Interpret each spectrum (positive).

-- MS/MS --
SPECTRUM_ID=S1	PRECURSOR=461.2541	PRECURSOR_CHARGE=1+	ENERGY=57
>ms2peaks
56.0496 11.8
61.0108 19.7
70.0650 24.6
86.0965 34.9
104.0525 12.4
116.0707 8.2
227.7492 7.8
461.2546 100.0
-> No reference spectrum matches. No formula scored well. Fragments with one fitting formula: 116.0707 C5H10NO2+, 86.0965 C5H12N+, 70.0650 C4H8N+, 56.0496 C3H6N+. Commonly read as 86.0965 (leucine or isoleucine immonium), 70.0650 (proline immonium), though other structures fit. Eluted at 6.7 min.

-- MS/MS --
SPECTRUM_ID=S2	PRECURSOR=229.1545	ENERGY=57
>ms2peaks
58.0654 7.9 = C3H8N+ (loss of C8H13NO3)
59.0730 1.1
60.0810 6.0 = C3H10N+ (loss of C8H11NO3)
68.0494 1.5
69.0697 0.9
70.0652 46.9 = C4H8N+ (loss of C7H13NO3)
86.0964 5.5 = C5H12N+ (loss of C6H9NO3)
96.0808 3.9 = C6H10N+ (loss of C5H11NO3)
114.0547 3.4 = C5H8NO2+ (loss of C6H13NO)
114.0914 1.2
116.0706 7.6 = C5H10NO2+ (loss of C6H11NO)
124.0755 3.4 = C7H10NO+ (loss of C4H11NO2)
142.0862 26.5 = C7H12NO2+ (loss of C4H9NO)
219.0302 1.4
229.1546 100.0 = C11H21N2O3+ (precursor)
-> [M]+ of C11H21N2O3; best candidate, uncertain: Tmap, CC(C(=O)N1CCCC1C(=O)[O-])[N+](C)(C)C. Class: Carboxylic acids and derivatives. Confidence 0.68. Eluted at 7.3 min.
Candidates for C11H20N2O3 [M]+, with the chance of each: Tmap, CC(C(=O)N1CCCC1C(=O)[O-])[N+](C)(C)C: 68%; something else: 32%

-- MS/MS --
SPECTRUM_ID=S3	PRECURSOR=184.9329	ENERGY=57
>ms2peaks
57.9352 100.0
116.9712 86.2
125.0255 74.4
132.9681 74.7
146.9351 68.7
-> Likely inorganic or metal-containing ion. Confidence 0.65. Eluted at 7.0 min.

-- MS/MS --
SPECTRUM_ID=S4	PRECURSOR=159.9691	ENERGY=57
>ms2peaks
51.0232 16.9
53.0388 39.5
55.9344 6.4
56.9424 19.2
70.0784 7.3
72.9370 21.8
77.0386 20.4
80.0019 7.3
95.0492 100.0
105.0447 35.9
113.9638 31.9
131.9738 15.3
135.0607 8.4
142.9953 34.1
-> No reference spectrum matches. No formula scored well. Precursor loses CO to 131.9738, CH2O2 to 113.9638. Eluted at 7.1 min.

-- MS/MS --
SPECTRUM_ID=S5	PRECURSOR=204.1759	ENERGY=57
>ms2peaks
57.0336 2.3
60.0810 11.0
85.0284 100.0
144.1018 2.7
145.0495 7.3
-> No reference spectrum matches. No formula scored well. Fragments with one fitting formula: 60.0810 C3H10N+. The spectrum may be mixed. Eluted at 7.0 min.

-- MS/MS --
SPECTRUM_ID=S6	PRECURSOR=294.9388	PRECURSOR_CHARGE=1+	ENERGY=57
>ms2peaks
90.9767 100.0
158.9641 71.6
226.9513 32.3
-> Likely inorganic or metal-containing ion. Confidence 0.80. Eluted at 7.5 min.

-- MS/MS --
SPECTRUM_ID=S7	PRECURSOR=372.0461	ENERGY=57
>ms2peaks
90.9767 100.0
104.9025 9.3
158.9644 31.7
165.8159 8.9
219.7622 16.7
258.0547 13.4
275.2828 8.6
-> Likely inorganic or metal-containing ion. Confidence 0.80. Eluted at 7.6 min.

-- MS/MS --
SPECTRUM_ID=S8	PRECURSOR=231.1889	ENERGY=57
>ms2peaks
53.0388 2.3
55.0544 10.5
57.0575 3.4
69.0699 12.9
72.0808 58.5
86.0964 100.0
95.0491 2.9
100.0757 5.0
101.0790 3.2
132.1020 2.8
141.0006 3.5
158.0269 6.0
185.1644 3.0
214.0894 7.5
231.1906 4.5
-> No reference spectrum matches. Candidate ion formulas, none certain: C12H27N2S+ (score 0.78, explains 64%). Top candidate: [M+H]+ of C12H26N2S. Under C12H27N2S+: fragment formulas: 86.0964 C5H12N+, 72.0808 C4H10N+, 69.0699 C5H9+, 55.0544 C4H7+. The spectrum may be mixed. Eluted at 6.6 min.

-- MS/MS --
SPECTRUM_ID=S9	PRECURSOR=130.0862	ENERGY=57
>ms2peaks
55.0763 7.6
57.0703 18.2 = C4H9+ (loss of C2H3NO2)
60.0569 7.0
74.0965 20.5 = C4H12N+ (loss of C2O2)
84.0808 100.0 = C5H10N+ (loss of CH2O2)
130.0869 38.1 = C6H12NO2+ (precursor)
-> Likely formula C6H11NO2 ([M+H]+, ion C6H12NO2+). Confidence 0.77. The spectrum may be mixed. Eluted at 7.2 min.
Candidates for C6H11NO2 [M+H]+, with the chance of each: cycloleucine, NC1(C(=O)O)CCCC1: 32%; something else: 68%

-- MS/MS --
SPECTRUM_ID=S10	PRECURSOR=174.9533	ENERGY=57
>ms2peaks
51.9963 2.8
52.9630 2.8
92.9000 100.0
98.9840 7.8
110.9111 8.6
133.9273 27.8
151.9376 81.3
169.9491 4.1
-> Likely inorganic or metal-containing ion. Confidence 0.80. Eluted at 7.0 min.

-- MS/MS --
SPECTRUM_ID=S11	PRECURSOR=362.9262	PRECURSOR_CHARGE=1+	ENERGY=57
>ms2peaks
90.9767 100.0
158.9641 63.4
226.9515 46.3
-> Likely inorganic or metal-containing ion. Confidence 0.80. Eluted at 7.5 min.

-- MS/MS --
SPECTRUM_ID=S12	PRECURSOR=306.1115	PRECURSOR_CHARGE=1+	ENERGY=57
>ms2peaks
52.0522 8.3
56.0497 48.4 = C3H6N+
61.0108 56.9 = C2H5S+
74.0239 18.0 = C2H4NO2+
87.0554 24.3 = C3H7N2O+
98.0599 19.5 = C5H8NO+
104.0527 44.2 = C4H10NS+
104.9003 11.7
122.1025 8.5
133.0608 100.0 = C4H9N2O3+ (loss of C7H11NO2S)
146.0635 22.1 = C6H12NOS+ (loss of C5H8N2O4)
174.0386 16.6
-> [M+H]+ of C11H19N3O5S; a weak lead is N(alpha)-acetyl-methionyl-asparagine, CSCCC(NC(C)=O)C(=O)NC(CC(N)=O)C(=O)O or something close to it. Confidence 0.69. Eluted at 7.3 min.
Candidates for C11H19N3O5S [M+H]+, with the chance of each: N(alpha)-acetyl-methionyl-asparagine, CSCCC(NC(C)=O)C(=O)NC(CC(N)=O)C(=O)O: 69%; something else: 31%

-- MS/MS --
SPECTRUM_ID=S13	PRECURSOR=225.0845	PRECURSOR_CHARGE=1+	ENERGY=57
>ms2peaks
112.0369 7.7 = C3H7NNaO2+ (loss of C5H7NO2)
154.0476 19.0 = C5H9NNaO3+ (loss of C3H5NO)
154.8467 1.4
165.1808 1.4
225.0844 100.0 = C8H14N2NaO4+ (precursor)
-> Ion formula probably C8H14N2NaO4+. Confidence 0.70. Eluted at 6.4 min.

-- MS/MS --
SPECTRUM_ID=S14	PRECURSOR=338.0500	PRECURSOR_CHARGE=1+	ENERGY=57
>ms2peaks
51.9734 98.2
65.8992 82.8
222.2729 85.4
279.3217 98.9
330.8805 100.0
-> Likely inorganic or metal-containing ion. Confidence 0.65. Eluted at 7.0 min.

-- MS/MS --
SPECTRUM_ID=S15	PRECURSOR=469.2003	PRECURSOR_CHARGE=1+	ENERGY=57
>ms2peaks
57.9769 5.1
62.0867 5.6
227.1353 6.2
246.0947 100.0 = C8H17NNaO6+
269.3075 5.7
293.1601 7.3 = C13H25O7+ (loss of C3H9N2NaO5)
401.0818 5.7
-> Ion formula probably C16H34N2NaO12+. Another ion of the same compound would help confirm this. Confidence 0.73. Eluted at 7.3 min.

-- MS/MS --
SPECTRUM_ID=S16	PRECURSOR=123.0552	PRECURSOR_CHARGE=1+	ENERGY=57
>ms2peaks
53.0388 4.0 = C4H5+ (loss of C2H2N2O)
69.9668 1.3
78.0338 3.5 = C5H4N+ (loss of CH3NO)
80.0494 35.7 = C5H6N+ (loss of HNCO)
96.0443 12.9 = C5H6NO+ (loss of HCN)
123.0552 100.0 = C6H7N2O+ (precursor)
-> Likely Nicotinamide, NC(=O)c1cccnc1 (C6H6N2O, [M+H]+). Confidence 0.88. Eluted at 7.1 min.
Candidates for C6H6N2O [M+H]+, with the chance of each: Nicotinamide, NC(=O)c1cccnc1: 88%; something else: 12%

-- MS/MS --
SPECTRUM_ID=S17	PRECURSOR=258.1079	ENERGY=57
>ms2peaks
104.9090 6.8
109.0399 8.6 = C5H5N2O+ (loss of C5H11NO4)
126.0660 100.0 = C5H8N3O+ (loss of C5H8O4)
233.0675 6.1
-> Likely 5-Methylcytidine, Cc1cn(C2OC(CO)C(O)C2O)c(=O)nc1N or a close isomer (C10H15N3O5, [M+H]+). Confidence 0.72. Eluted at 7.0 min.
Candidates for C10H15N3O5 [M+H]+, with the chance of each: 5-Methylcytidine, Cc1cn(C2OC(CO)C(O)C2O)c(=O)nc1N: 44%; Cc1cn(C2OC(CO)C(O)C2O)c(N)nc1=O: 4%; something else: 52%

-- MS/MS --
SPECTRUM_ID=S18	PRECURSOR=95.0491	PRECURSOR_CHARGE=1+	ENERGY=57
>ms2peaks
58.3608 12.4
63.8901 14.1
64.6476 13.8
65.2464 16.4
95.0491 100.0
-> Ion formula C6H7O+; adduct and structure open. A better scan would help confirm this. Eluted at 6.6 min.

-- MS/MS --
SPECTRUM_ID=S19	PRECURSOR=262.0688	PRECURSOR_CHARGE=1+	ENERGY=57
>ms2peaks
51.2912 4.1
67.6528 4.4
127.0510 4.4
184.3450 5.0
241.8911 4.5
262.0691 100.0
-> Ion formula C8H17KNO6+; adduct and structure open. Another ion of the same compound would help confirm this. Eluted at 7.3 min.

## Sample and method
Organism or sample type: Homo sapiens
Acquired on: Thermo Q Exactive HF hybrid Orbitrap
Study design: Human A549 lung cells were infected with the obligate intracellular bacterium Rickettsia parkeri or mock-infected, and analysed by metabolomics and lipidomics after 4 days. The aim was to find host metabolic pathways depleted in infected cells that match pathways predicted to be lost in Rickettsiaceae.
Strain: A549
Material: A549 cells
Treatment: mock infection (DMEM only)
Time: 4 days
This injection: genotype: Human
Study: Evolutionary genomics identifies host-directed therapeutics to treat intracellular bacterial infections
